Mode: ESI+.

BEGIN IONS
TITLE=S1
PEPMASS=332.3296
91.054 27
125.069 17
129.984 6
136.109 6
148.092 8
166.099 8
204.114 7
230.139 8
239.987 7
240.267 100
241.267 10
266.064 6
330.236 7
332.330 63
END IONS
[M]+ of C23H42N; probably Benzyl-dimethyl-tetradecylammonium, CCCCCCCCCCCCCC[N+](C)(C)Cc1ccccc1 or a near isomer. Likely class: Benzene and substituted derivatives. This scan alone may not settle the call. RT = 864 s.
Peaks: 332.330 = C23H42N+ precursor | 240.267 = C16H34N+ (loss of C7H8) | 91.054 = C7H7+
Candidates for C23H42N [M]+, with the chance of each: Benzyl-dimethyl-tetradecylammonium, CCCCCCCCCCCCCC[N+](C)(C)Cc1ccccc1 0.87 | none of these 0.13

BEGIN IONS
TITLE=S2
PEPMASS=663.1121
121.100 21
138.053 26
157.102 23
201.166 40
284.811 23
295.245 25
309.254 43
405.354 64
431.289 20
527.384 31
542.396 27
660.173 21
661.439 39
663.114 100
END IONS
Small ions: 157.102 C12H13+. RT = 781 s

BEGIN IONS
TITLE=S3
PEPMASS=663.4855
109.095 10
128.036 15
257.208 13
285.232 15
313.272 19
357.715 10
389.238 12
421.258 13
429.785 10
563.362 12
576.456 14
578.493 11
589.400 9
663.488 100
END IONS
Likely formula C36H68N2O7 ([M+Na]+, ion C36H68N2NaO7+). This ion alone may not settle the call. RT = 752 s.
Peaks: 663.488 = C36H68N2NaO7+ precursor | 563.362 = C29H52N2NaO7+ | 421.258 = C22H38NaO6+ | 313.272 = C19H37O3+

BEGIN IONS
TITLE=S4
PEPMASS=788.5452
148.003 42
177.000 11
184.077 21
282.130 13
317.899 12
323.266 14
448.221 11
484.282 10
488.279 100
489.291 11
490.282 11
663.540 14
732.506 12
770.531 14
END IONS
Losses from the precursor: H2O to 770.531. RT = 741 s

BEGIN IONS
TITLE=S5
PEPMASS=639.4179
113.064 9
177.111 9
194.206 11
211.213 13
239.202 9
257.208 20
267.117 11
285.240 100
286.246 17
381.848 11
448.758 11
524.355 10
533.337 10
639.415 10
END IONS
Best ion formula, uncertain: C32H64O10P+. RT = 683 s.
Peaks: 639.415 = C32H64O10P+ precursor | 285.240 = C17H33O3+ | 239.202 = C15H27O2+ | 177.111 = C8H17O4+

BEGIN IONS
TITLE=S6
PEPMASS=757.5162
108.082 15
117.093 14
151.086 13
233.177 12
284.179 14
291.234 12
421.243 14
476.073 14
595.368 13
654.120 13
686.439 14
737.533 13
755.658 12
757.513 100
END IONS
Best ion formula, uncertain: C43H75NaO7P+. This ion alone may not settle the call. RT = 677 s

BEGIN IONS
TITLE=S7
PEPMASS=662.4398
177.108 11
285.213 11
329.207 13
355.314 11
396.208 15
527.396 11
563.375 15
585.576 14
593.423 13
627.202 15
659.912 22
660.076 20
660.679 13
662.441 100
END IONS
Best ion formula, uncertain: C36H65KNO7+. This ion alone may not settle the call. RT = 789 s

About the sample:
Sample origin: Homo sapiens
MS platform: maXis
Preparation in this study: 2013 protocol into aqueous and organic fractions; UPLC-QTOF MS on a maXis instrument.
Method: organic extract, maXis
Material: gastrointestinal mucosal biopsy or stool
Data set: Human dataset
MassIVE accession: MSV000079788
